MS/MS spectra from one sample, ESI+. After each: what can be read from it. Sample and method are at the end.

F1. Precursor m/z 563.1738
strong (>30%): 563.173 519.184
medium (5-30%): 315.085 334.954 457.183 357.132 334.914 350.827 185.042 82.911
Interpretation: Ion formula probably C25H32NaO13+. It comes off at 374 s.
Annotated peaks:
- 563.173: C25H32NaO13+ precursor
- 519.184: C24H32NaO11+ (CO2 lost)
- 457.183: C23H30NaO8+
- 185.042: C6H10NaO5+

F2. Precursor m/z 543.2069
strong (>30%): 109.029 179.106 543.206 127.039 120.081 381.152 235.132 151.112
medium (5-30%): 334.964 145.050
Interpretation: Losses from the precursor: C6H10O5 to 381.152. Small ions: 120.081 C8H10N+. It comes off at 383 s.

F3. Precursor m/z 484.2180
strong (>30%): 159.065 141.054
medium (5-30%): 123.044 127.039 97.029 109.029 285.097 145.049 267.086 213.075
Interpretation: Ion formula probably C23H34NO10+. It comes off at 390 s.
Annotated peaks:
- 285.097: C13H17O7+
- 267.086: C13H15O6+
- 213.075: C10H13O5+
- 159.065: C7H11O4+
- 145.049: C6H9O4+
- 141.054: C7H9O3+
- 127.039: C6H7O3+
- 123.044: C7H7O2+
- 109.029: C6H5O2+
- 97.029: C5H5O2+

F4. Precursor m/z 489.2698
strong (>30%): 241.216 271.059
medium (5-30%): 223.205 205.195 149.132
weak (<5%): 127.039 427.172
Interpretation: Ion formula probably C24H41O10+. It comes off at 381 s.
Annotated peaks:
- 241.216: C15H29O2+
- 223.205: C15H27O+
- 205.195: C15H25+
- 149.132: C11H17+
- 127.039: C6H7O3+

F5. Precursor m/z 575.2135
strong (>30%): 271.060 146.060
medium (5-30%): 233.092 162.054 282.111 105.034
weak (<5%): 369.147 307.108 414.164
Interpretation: Ion C27H36NaO12+, likely [M+Na]+ of C27H36O12; structure open. This scan alone may not settle the call. It comes off at 345 s.
Annotated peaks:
- 369.147: C25H21O3+
- 282.111: C14H18O6+•
- 105.034: C7H5O+

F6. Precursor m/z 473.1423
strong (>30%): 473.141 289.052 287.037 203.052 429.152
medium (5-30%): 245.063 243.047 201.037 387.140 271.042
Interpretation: Ion C22H26NaO10+, likely [M+Na]+ of C22H26O10; structure open. Class: Fatty Acyls. It comes off at 342 s.
Annotated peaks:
- 473.141: C22H26NaO10+ precursor
- 429.152: C21H26NaO8+ (CO2 lost)
- 387.140: C19H24NaO7+ (C3H2O3 lost)
- 289.052: C9H14NaO9+
- 287.037: C9H12NaO9+
- 271.042: C9H12NaO8+
- 245.063: C8H14NaO7+
- 243.047: C8H12NaO7+
- 203.052: C6H12NaO6+
- 201.037: C6H10NaO6+

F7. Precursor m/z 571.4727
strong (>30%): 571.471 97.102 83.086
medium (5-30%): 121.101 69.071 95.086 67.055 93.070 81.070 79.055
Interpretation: Ion formula probably C37H63O4+. It comes off at 392 s.
Annotated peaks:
- 571.471: C37H63O4+ precursor
- 121.101: C9H13+
- 97.102: C7H13+
- 95.086: C7H11+
- 93.070: C7H9+
- 83.086: C6H11+
- 81.070: C6H9+
- 79.055: C6H7+
- 69.071: C5H9+
- 67.055: C5H7+

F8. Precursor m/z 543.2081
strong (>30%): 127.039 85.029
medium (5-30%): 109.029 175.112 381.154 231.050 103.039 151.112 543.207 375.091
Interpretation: Ion C25H35O13+, likely [M+H]+ of C25H34O13; structure open. It comes off at 375 s.
Annotated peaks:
- 543.207: C25H35O13+ precursor
- 381.154: C19H25O8+
- 375.091: C15H19O11+
- 231.050: C9H11O7+
- 175.112: C12H15O+
- 151.112: C10H15O+
- 127.039: C6H7O3+
- 109.029: C6H5O2+
- 103.039: C4H7O3+
- 85.029: C4H5O2+

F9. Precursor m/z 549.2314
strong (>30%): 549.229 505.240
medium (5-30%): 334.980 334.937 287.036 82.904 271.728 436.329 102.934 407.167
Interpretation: The ion is C26H38NaO11+. This scan alone may not settle the call. It comes off at 378 s.

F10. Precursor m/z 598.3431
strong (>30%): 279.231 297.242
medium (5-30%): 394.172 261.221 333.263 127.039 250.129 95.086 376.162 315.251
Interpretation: Ion formula probably C27H52NO13+. This ion alone may not settle the call. It comes off at 336 s.
Annotated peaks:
- 394.172: C16H28NO10+
- 333.263: C18H37O5+
- 315.251: C18H35O4+
- 297.242: C18H33O3+
- 279.231: C18H31O2+
- 261.221: C18H29O+
- 250.129: C10H20NO6+
- 127.039: C6H7O3+
- 95.086: C7H11+

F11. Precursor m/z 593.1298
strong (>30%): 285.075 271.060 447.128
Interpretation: Formula candidates: C30H25O13+ (97% of fragment height). It comes off at 375 s.

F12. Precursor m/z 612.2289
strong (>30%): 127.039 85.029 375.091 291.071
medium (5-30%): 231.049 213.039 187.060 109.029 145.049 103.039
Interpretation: Ion C28H38NO14+, likely [M+NH4]+ of C28H34O14; structure open. It comes off at 351 s.
Annotated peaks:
- 375.091: C15H19O11+
- 291.071: C11H15O9+
- 231.049: C9H11O7+
- 213.039: C9H9O6+
- 187.060: C8H11O5+
- 145.049: C6H9O4+
- 127.039: C6H7O3+
- 109.029: C6H5O2+
- 103.039: C4H7O3+
- 85.029: C4H5O2+

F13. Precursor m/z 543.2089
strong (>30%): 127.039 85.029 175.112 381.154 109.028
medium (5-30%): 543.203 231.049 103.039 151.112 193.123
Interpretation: Ion C25H35O13+, likely [M+H]+ of C25H34O13; structure open. It comes off at 379 s.
Annotated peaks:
- 543.203: C25H35O13+ precursor
- 381.154: C19H25O8+
- 231.049: C9H11O7+
- 193.123: C12H17O2+
- 175.112: C12H15O+
- 151.112: C10H15O+
- 127.039: C6H7O3+
- 109.028: C6H5O2+
- 103.039: C4H7O3+
- 85.029: C4H5O2+

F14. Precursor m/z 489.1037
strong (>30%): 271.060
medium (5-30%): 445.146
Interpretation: Ion formula probably C23H21O12+. This scan alone may not settle the call. It comes off at 337 s.
Possible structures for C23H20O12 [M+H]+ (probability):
- COc1c2c(cc3occ(-c4ccc(OC5OC(C(=O)O)C(O)C(O)C5O)cc4)c(=O)c13)OCO2 (9%)
- O=C(O)C1OC(Oc2cc3oc4c(c(=O)c3c(O)c2O)CCc2cc(O)ccc2-4)C(O)C(O)C1O (6%)
- not listed (85%)
Annotated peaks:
- 271.060: C15H11O5+

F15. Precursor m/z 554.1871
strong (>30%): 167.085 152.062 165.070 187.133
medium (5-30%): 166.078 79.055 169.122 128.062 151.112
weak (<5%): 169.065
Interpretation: Ion C25H32NO13+, likely [M+NH4]+ of C25H28O13; structure open. This ion alone may not settle the call. It comes off at 353 s.
Annotated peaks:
- 187.133: C10H19O3+
- 169.122: C10H17O2+
- 169.065: C12H9O+
- 167.085: C13H11+
- 166.078: C13H10+•
- 165.070: C13H9+
- 152.062: C12H8+•
- 151.112: C10H15O+
- 79.055: C6H7+

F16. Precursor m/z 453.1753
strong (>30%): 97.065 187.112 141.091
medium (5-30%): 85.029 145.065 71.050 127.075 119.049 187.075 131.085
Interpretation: Ion C22H29O10+, likely [M+H]+ of C22H28O10; structure open. It comes off at 340 s.
Annotated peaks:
- 187.112: C13H15O+
- 187.075: C12H11O2+
- 145.065: C10H9O+
- 141.091: C8H13O2+
- 131.085: C10H11+
- 127.075: C7H11O2+
- 119.049: C8H7O+
- 97.065: C6H9O+
- 85.029: C4H5O2+
- 71.050: C4H7O+

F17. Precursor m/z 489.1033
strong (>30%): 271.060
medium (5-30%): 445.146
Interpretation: Ion formula probably C23H21O12+. This scan alone may not settle the call. It comes off at 335 s.
Possible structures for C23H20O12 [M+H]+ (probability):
- COc1c2c(cc3occ(-c4ccc(OC5OC(C(=O)O)C(O)C(O)C5O)cc4)c(=O)c13)OCO2 (9%)
- O=C(O)C1OC(Oc2cc3oc4c(c(=O)c3c(O)c2O)CCc2cc(O)ccc2-4)C(O)C(O)C1O (6%)
- not listed (85%)
Annotated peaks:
- 271.060: C15H11O5+

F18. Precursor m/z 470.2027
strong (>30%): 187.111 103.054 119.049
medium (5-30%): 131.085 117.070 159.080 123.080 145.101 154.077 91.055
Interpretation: Ion formula probably C22H32NO10+. It comes off at 347 s.
Annotated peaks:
- 187.111: C13H15O+
- 159.080: C11H11O+
- 145.101: C11H13+
- 131.085: C10H11+
- 123.080: C8H11O+
- 119.049: C8H7O+
- 117.070: C9H9+
- 103.054: C8H7+
- 91.055: C7H7+

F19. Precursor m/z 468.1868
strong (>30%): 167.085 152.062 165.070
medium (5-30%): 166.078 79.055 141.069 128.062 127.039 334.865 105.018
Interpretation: Tentatively CC#CC#CC#CC=CCCC(COC(=O)CC(=O)O)OC1OC(CO)C(O)C(O)C1O or a related isomer (C22H26O10, [M+NH4]+). Class: Fatty Acyls. It comes off at 343 s.
Possible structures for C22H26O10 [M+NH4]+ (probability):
- CC#CC#CC#CC=CCCC(COC(=O)CC(=O)O)OC1OC(CO)C(O)C(O)C1O (18%)
- not listed (82%)
Annotated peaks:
- 167.085: C13H11+
- 166.078: C13H10+•
- 165.070: C13H9+
- 152.062: C12H8+•
- 141.069: C11H9+
- 128.062: C10H8+•
- 127.039: C6H7O3+
- 105.018: C3H5O4+
- 79.055: C6H7+

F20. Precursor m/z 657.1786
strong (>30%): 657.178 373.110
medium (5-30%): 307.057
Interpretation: Ion C30H34NaO15+, likely [M+Na]+ of C30H34O15; structure open. It comes off at 363 s.
Possible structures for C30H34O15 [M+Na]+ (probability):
- Linarin 4'''-acetate, COc1ccc(-c2cc(=O)c3c(O)cc(OC4OC(COC5OC(C)C(OC(C)=O)C(O)C5O)C(O)C(O)C4O)cc3o2)cc1 (13%)
- not listed (87%)

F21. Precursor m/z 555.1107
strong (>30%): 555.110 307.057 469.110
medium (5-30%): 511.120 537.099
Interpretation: [M+Na]+ of C25H24O13; probably Biochanin A 7-(6-malonylglucoside), COc1ccc(-c2coc3cc(OC4OC(COC(=O)CC(=O)O)C(O)C(O)C4O)cc(O)c3c2=O)cc1 or a near isomer. It comes off at 356 s.
Possible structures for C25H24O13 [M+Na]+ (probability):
- Biochanin A 7-(6-malonylglucoside), COc1ccc(-c2coc3cc(OC4OC(COC(=O)CC(=O)O)C(O)C(O)C4O)cc(O)c3c2=O)cc1 (11%)
- COc1ccc(-c2cc(=O)c3c(O)cc(OC4OC(COC(=O)CC(=O)O)C(O)C(O)C4O)cc3o2)cc1 (7%)
- not listed (82%)
Annotated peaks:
- 555.110: C25H24NaO13+ precursor
- 537.099: C25H22NaO12+ (H2O lost)
- 511.120: C24H24NaO11+ (CO2 lost)
- 469.110: C22H22NaO10+ (C3H2O3 lost)
- 307.057: C16H12NaO5+

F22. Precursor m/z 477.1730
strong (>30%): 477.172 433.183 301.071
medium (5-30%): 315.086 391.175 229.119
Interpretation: Ion formula probably C22H30NaO10+. It comes off at 345 s.
Annotated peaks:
- 477.172: C22H30NaO10+ precursor
- 433.183: C21H30NaO8+ (CO2 lost)
- 315.086: C15H16NaO6+
- 301.071: C14H14NaO6+
- 229.119: C13H18NaO2+

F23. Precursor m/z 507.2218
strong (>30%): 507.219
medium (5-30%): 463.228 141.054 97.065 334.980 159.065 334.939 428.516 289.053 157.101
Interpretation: Ion C24H36NaO10+, likely [M+Na]+ of C24H36O10; structure open. This scan alone may not settle the call. It comes off at 392 s.
Annotated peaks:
- 507.219: C24H36NaO10+ precursor
- 463.228: C23H36NaO8+ (CO2 lost)
- 289.053: C9H14NaO9+
- 159.065: C7H11O4+
- 157.101: C12H13+
- 141.054: C7H9O3+
- 97.065: C6H9O+

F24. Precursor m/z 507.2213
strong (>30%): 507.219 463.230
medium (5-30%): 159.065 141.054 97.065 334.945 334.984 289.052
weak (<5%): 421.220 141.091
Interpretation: Ion formula probably C24H36NaO10+. It comes off at 391 s.
Annotated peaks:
- 507.219: C24H36NaO10+ precursor
- 463.230: C23H36NaO8+ (CO2 lost)
- 421.220: C21H34NaO7+ (C3H2O3 lost)
- 289.052: C9H14NaO9+
- 159.065: C7H11O4+
- 141.091: C8H13O2+
- 141.054: C7H9O3+
- 97.065: C6H9O+

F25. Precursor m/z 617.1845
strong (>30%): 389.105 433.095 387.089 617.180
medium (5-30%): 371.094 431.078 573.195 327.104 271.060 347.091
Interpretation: Ion C28H34NaO14+, likely [M+Na]+ of C28H34O14; structure open. It comes off at 351 s.
Annotated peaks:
- 617.180: C28H34NaO14+ precursor
- 573.195: C27H34NaO12+ (CO2 lost)
- 431.078: C15H20NaO13+
- 389.105: C14H22NaO11+
- 387.089: C14H20NaO11+
- 371.094: C14H20NaO10+
- 347.091: C19H16NaO5+

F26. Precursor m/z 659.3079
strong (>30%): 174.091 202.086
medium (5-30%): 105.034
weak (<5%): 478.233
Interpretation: Ion formula probably C36H43N4O8+. It comes off at 349 s.
Annotated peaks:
- 478.233: C27H32N3O5+
- 202.086: C12H12NO2+
- 174.091: C11H12NO+
- 105.034: C7H5O+

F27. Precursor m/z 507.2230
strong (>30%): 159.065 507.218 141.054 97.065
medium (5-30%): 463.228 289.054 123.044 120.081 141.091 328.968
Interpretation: Small ions: 120.081 C8H10N+. It comes off at 387 s.

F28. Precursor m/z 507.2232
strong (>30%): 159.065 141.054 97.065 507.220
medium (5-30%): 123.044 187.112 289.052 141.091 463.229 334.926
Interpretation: Ion C24H36NaO10+, likely [M+Na]+ of C24H36O10; structure open. Class: Prenol lipids. This scan alone may not settle the call. It comes off at 386 s.
Annotated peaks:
- 507.220: C24H36NaO10+ precursor
- 463.229: C23H36NaO8+ (CO2 lost)
- 289.052: C9H14NaO9+
- 187.112: C13H15O+
- 159.065: C7H11O4+
- 141.091: C8H13O2+
- 141.054: C7H9O3+
- 123.044: C7H7O2+
- 97.065: C6H9O+

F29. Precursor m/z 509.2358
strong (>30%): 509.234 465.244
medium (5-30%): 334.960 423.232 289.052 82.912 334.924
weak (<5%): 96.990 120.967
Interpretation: Ion formula probably C24H38NaO10+. This scan alone may not settle the call. It comes off at 390 s.
Annotated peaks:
- 509.234: C24H38NaO10+ precursor
- 465.244: C23H38NaO8+ (CO2 lost)
- 289.052: C9H14NaO9+
- 96.990: C2H2NaO3+

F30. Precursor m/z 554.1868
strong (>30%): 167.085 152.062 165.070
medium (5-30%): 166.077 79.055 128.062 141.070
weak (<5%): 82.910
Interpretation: Ion formula probably C25H32NO13+. This ion alone may not settle the call. It comes off at 363 s.
Annotated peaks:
- 167.085: C13H11+
- 166.077: C13H10+•
- 165.070: C13H9+
- 152.062: C12H8+•
- 141.070: C11H9+
- 79.055: C6H7+

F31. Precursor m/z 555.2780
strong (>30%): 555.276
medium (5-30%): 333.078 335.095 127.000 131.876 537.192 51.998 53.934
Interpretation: Ion formula probably C26H44NaO11+. It comes off at 333 s.
Annotated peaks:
- 555.276: C26H44NaO11+ precursor
- 333.078: C11H18NaO10+
- 127.000: C3H4NaO4+

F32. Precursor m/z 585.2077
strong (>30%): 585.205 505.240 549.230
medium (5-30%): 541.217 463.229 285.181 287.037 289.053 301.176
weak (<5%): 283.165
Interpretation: Losses from the precursor: HCl to 549.230, CO2 to 541.217. It comes off at 356 s.

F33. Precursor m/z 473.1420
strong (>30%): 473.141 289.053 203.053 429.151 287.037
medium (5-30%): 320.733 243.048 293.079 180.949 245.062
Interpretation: Ion C22H26NaO10+, likely [M+Na]+ of C22H26O10; structure open. Class: Fatty Acyls. It comes off at 344 s.
Annotated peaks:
- 473.141: C22H26NaO10+ precursor
- 429.151: C21H26NaO8+ (CO2 lost)
- 293.079: C16H14NaO4+
- 289.053: C9H14NaO9+
- 287.037: C9H12NaO9+
- 245.062: C8H14NaO7+
- 243.048: C8H12NaO7+
- 203.053: C6H12NaO6+

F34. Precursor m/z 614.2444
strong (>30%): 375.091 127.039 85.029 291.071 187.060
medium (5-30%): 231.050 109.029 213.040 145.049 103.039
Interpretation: Ion C28H40NO14+, likely [M+NH4]+ of C28H36O14; structure open. It comes off at 355 s.
Annotated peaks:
- 375.091: C15H19O11+
- 291.071: C11H15O9+
- 231.050: C9H11O7+
- 213.040: C9H9O6+
- 187.060: C8H11O5+
- 145.049: C6H9O4+
- 127.039: C6H7O3+
- 109.029: C6H5O2+
- 103.039: C4H7O3+
- 85.029: C4H5O2+

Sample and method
Source: Leucanthemum
MS platform: Orbitrap Fusion
Setting: botanical garden, adult live plants
Material: flower
Project: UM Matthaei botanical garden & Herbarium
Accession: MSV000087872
